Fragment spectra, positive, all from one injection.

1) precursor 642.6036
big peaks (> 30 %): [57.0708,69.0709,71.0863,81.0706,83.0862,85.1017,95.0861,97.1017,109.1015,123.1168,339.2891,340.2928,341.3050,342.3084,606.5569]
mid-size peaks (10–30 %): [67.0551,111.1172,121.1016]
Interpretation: Ion formula probably C39H80NO5+. Elutes at 9.3 min.
Annotated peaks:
57.0708: C4H9+
67.0551: C5H7+
69.0709: C5H9+
71.0863: C5H11+
81.0706: C6H9+
83.0862: C6H11+
85.1017: C6H13+
95.0861: C7H11+
97.1017: C7H13+
109.1015: C8H13+
111.1172: C8H15+
121.1016: C9H13+

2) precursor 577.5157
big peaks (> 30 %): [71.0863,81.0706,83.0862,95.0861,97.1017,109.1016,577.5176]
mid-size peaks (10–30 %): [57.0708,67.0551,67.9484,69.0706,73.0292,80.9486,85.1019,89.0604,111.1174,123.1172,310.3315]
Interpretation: Ion formula probably C35H70NaO4+. Elutes at 9.3 min.
Annotated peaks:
57.0708: C4H9+
67.0551: C5H7+
69.0706: C5H9+
71.0863: C5H11+
73.0292: C3H5O2+
81.0706: C6H9+
83.0862: C6H11+
85.1019: C6H13+
95.0861: C7H11+
97.1017: C7H13+
109.1016: C8H13+
111.1174: C8H15+
577.5176: C35H70NaO4+ (precursor)

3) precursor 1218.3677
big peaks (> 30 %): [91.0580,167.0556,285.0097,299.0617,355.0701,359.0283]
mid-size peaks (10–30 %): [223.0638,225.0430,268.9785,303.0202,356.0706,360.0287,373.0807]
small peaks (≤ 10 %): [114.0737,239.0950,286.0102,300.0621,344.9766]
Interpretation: Likely siloxane background ion. Elutes at 9.4 min.

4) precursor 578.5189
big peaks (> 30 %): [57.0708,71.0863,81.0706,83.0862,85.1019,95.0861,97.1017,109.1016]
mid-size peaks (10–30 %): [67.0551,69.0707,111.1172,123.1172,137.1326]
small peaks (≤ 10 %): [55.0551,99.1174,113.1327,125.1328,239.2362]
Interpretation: Ion formula probably C35H70NaO4+. What was isolated is the M+1 isotope of that ion. Elutes at 9.4 min.

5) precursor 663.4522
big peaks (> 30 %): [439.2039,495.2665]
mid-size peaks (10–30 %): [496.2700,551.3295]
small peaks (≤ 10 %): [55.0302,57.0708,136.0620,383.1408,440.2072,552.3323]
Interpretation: Likely Tris(2,4-di-tert-butylphenyl)phosphate, CC(C)(C)c1ccc(OP(=O)(Oc2ccc(C(C)(C)C)cc2C(C)(C)C)Oc2ccc(C(C)(C)C)cc2C(C)(C)C)c(C(C)(C)C)c1 (C42H63O4P, [M+H]+). Elutes at 9.4 min.
Annotated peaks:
383.1408: C22H24O4P+
439.2039: C26H32O4P+
495.2665: C30H40O4P+
551.3295: C34H48O4P+
Possible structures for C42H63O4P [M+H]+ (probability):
Tris(2,4-di-tert-butylphenyl)phosphate, CC(C)(C)c1ccc(OP(=O)(Oc2ccc(C(C)(C)C)cc2C(C)(C)C)Oc2ccc(C(C)(C)C)cc2C(C)(C)C)c(C(C)(C)C)c1 (81%)
other (19%)

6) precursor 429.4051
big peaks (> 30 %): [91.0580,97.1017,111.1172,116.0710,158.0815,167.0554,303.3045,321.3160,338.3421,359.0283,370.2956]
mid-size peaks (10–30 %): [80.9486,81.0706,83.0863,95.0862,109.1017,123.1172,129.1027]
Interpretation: Mass differences fit C3H9NO2 to 338.3421. Low-mass fragments fit 129.1027 C6H13N2O+, 116.0710 C5H10NO2+, 111.1172 C8H15+, 109.1017 C8H13+, 97.1017 C7H13+, 95.0862 C7H11+, 83.0863 C6H11+, 81.0706 C6H9+. Formula: undetermined. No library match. Elutes at 9.3 min.

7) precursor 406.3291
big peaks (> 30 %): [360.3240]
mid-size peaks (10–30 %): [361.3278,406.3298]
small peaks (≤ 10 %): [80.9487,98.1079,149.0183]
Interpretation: Ion C23H45NNaO3+, likely [M+Na]+ of C23H45NO3; structure open. Another ion of the same compound would help confirm this. Elutes at 9.3 min.
Annotated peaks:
360.3240: C22H43NNaO+ (loss of CH2O2)
406.3298: C23H45NNaO3+ (precursor)

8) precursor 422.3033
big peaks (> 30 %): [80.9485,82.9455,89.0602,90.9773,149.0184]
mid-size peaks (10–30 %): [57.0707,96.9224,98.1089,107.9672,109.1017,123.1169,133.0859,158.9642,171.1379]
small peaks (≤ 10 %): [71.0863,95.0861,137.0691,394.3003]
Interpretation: Low-mass fragments fit 109.1017 C8H13+, 95.0861 C7H11+, 89.0602 C4H9O2+, 71.0863 C5H11+, 57.0707 C4H9+. Possible markers: 89.0602 (polyethylene glycol unit). Formula: undetermined. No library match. Elutes at 9.4 min.

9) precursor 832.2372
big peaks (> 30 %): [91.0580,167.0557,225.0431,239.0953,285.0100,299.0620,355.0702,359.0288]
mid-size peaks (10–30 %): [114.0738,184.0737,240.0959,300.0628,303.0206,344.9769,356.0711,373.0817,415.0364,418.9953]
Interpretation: Likely siloxane background ion. Elutes at 9.4 min.

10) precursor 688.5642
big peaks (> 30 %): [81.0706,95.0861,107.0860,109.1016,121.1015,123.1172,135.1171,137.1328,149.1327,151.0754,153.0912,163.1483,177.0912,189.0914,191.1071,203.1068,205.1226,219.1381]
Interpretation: Ranked ion formulas (unconfirmed): C39H79NO6P+ (93% of fragment height). If C39H79NO6P+: fragments: 219.1381 C14H19O2+, 205.1226 C13H17O2+, 203.1068 C13H15O2+, 191.1071 C12H15O2+, 189.0914 C12H13O2+, 177.0912 C11H13O2+, 163.1483 C12H19+, 153.0912 C9H13O2+, 151.0754 C9H11O2+, 149.1327 C11H17+, 137.1328 C10H17+, 135.1171 C10H15+, 121.1015 C9H13+, 109.1016 C8H13+, 107.0860 C8H11+, 95.0861 C7H11+, 81.0706 C6H9+. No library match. Elutes at 9.4 min.

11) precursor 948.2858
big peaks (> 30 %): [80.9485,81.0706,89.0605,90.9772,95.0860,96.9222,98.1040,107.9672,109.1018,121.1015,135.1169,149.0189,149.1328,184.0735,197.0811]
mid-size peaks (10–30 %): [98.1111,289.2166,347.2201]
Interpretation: Low-mass fragments fit 149.1328 C11H17+, 135.1169 C10H15+, 121.1015 C9H13+, 109.1018 C8H13+, 95.0860 C7H11+, 89.0605 C4H9O2+, 81.0706 C6H9+. Possible markers: 89.0605 (polyethylene glycol unit). Formula: undetermined. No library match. Elutes at 9.3 min.

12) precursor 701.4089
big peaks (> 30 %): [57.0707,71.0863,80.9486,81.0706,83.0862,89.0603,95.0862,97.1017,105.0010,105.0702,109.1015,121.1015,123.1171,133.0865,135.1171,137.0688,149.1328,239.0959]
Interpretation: Tentatively Tris(2,4-di-tert-butylphenyl)phosphate, CC(C)(C)c1ccc(OP(=O)(Oc2ccc(C(C)(C)C)cc2C(C)(C)C)Oc2ccc(C(C)(C)C)cc2C(C)(C)C)c(C(C)(C)C)c1 (C42H63O4P, [M+K]+). Another ion of the same compound would help confirm this. Elutes at 9.3 min.
Annotated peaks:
57.0707: C4H9+
71.0863: C5H11+
81.0706: C6H9+
83.0862: C6H11+
95.0862: C7H11+
97.1017: C7H13+
105.0702: C8H9+
109.1015: C8H13+
121.1015: C9H13+
135.1171: C10H15+
149.1328: C11H17+

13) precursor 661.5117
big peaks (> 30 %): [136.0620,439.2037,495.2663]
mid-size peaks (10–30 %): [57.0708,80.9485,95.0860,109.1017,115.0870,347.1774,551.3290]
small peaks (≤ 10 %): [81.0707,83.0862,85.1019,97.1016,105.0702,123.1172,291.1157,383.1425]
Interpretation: Low-mass fragments fit 115.0870 C5H11N2O+, 109.1017 C8H13+, 105.0702 C8H9+, 97.1016 C7H13+, 95.0860 C7H11+, 85.1019 C6H13+, 83.0862 C6H11+, 81.0707 C6H9+, 57.0708 C4H9+. Formula: undetermined. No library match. Elutes at 9.3 min.

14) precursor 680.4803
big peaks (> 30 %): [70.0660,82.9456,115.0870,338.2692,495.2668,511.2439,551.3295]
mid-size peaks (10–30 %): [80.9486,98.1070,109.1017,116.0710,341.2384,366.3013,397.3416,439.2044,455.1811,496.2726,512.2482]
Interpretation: Ion formula probably C42H67NO4P+. Another ion of the same compound would help confirm this. Elutes at 9.4 min.

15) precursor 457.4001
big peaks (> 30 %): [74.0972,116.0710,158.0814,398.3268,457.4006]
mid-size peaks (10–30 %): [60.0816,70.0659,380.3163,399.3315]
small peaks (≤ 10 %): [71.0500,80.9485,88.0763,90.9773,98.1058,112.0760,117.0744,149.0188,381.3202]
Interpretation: Mass differences fit C3H9N to 398.3268. Ranked ion formulas (unconfirmed): C26H53N2O4+ (71% of fragment height). If right, neutral C26H52N2O4, [M+H]+. If C26H53N2O4+: assigned ions: 398.3268 C23H44NO4+, 380.3163 C23H42NO3+, 158.0814 C7H12NO3+, 116.0710 C5H10NO2+, 112.0760 C6H10NO+, 88.0763 C4H10NO+, 74.0972 C4H12N+, 71.0500 C4H7O+, 70.0659 C4H8N+, 60.0816 C3H10N+. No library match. Elutes at 9.4 min.

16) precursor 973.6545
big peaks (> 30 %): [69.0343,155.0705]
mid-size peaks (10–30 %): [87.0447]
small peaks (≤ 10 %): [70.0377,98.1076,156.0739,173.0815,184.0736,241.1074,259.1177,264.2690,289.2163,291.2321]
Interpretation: Low-mass fragments fit 87.0447 C4H7O2+, 69.0343 C4H5O+. Formula: undetermined. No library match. Elutes at 9.4 min.

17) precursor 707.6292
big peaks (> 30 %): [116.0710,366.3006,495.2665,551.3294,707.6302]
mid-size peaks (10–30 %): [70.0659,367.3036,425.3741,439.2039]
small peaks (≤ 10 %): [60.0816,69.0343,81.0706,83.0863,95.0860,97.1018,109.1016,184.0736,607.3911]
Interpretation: Low-mass fragments fit 116.0710 C5H10NO2+, 109.1016 C8H13+, 97.1018 C7H13+, 95.0860 C7H11+, 83.0863 C6H11+, 81.0706 C6H9+, 70.0659 C4H8N+, 69.0343 C4H5O+, 60.0816 C3H10N+. Formula: undetermined. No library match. Elutes at 9.4 min.

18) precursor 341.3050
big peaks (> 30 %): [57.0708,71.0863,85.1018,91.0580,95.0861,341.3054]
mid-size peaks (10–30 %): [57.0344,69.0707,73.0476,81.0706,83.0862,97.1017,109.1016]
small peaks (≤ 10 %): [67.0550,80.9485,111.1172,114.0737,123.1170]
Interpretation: Composition C21H41O3+; not identified further. May be an in-source fragment. Elutes at 9.3 min.
Annotated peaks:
57.0344: C3H5O+
57.0708: C4H9+
67.0550: C5H7+
69.0707: C5H9+
71.0863: C5H11+
81.0706: C6H9+
83.0862: C6H11+
85.1018: C6H13+
95.0861: C7H11+
97.1017: C7H13+
109.1016: C8H13+
111.1172: C8H15+
341.3054: C21H41O3+ (precursor)

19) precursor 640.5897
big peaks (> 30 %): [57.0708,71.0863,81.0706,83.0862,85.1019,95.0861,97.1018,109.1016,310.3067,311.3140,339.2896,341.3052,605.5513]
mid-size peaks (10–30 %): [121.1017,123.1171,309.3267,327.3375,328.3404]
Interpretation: Composition C39H78NO5+; not identified further. Class: Glycerolipids. Elutes at 9.3 min.
Annotated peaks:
57.0708: C4H9+
71.0863: C5H11+
81.0706: C6H9+
83.0862: C6H11+
85.1019: C6H13+
95.0861: C7H11+
97.1018: C7H13+
109.1016: C8H13+
121.1017: C9H13+
339.2896: C21H39O3+
341.3052: C21H41O3+
605.5513: C39H73O4+ (loss of H2O + NH3)

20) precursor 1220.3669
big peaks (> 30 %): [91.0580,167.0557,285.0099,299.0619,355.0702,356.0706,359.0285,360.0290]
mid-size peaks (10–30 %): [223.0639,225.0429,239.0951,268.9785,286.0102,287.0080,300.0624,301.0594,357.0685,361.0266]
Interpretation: Likely siloxane background ion. Elutes at 9.4 min.

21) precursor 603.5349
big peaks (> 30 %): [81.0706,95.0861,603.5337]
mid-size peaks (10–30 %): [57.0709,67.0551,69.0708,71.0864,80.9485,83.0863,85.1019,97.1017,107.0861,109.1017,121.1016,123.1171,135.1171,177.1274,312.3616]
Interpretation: Low-mass fragments fit 135.1171 C10H15+, 121.1016 C9H13+, 109.1017 C8H13+, 107.0861 C8H11+, 97.1017 C7H13+, 95.0861 C7H11+, 85.1019 C6H13+, 83.0863 C6H11+, 81.0706 C6H9+, 71.0864 C5H11+, 69.0708 C5H9+, 67.0551 C5H7+, 57.0709 C4H9+. Formula: undetermined. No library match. Elutes at 9.3 min.

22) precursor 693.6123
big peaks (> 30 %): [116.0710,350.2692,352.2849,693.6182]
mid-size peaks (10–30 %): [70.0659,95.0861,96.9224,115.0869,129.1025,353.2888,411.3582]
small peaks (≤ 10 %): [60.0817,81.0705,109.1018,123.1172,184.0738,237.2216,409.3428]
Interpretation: Low-mass fragments fit 116.0710 C5H10NO2+, 115.0869 C5H11N2O+, 109.1018 C8H13+, 95.0861 C7H11+, 81.0705 C6H9+, 70.0659 C4H8N+, 60.0817 C3H10N+. Possible markers: 70.0659 (proline immonium). Ranked ion formulas (unconfirmed): C42H81N2O5+ (90% of fragment height). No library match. Elutes at 9.4 min.

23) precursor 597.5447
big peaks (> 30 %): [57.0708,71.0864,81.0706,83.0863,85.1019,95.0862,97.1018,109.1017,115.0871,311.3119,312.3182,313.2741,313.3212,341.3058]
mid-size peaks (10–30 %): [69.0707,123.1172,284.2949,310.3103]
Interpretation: Low-mass fragments fit 115.0871 C5H11N2O+, 109.1017 C8H13+, 97.1018 C7H13+, 95.0862 C7H11+, 85.1019 C6H13+, 83.0863 C6H11+, 81.0706 C6H9+, 71.0864 C5H11+, 69.0707 C5H9+, 57.0708 C4H9+. Formula: undetermined. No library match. Elutes at 9.3 min.

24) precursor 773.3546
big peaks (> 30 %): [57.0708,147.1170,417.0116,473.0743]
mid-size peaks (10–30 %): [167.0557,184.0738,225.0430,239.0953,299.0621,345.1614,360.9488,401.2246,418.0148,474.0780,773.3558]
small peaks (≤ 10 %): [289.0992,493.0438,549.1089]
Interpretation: Low-mass fragments fit 147.1170 C11H15+, 57.0708 C4H9+. Formula: undetermined. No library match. Elutes at 9.3 min.

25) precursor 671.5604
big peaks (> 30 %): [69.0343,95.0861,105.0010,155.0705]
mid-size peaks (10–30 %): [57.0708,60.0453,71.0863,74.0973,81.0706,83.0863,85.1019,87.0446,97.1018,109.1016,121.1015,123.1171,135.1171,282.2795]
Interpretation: Ion formula probably C41H76NaO5+. Elutes at 9.4 min.
Annotated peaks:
57.0708: C4H9+
69.0343: C4H5O+
71.0863: C5H11+
81.0706: C6H9+
83.0863: C6H11+
85.1019: C6H13+
87.0446: C4H7O2+
95.0861: C7H11+
97.1018: C7H13+
109.1016: C8H13+
121.1015: C9H13+
135.1171: C10H15+
155.0705: C8H11O3+

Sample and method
Mass spectrometer: Q Exactive Plus
Run type: pooled QC
Study: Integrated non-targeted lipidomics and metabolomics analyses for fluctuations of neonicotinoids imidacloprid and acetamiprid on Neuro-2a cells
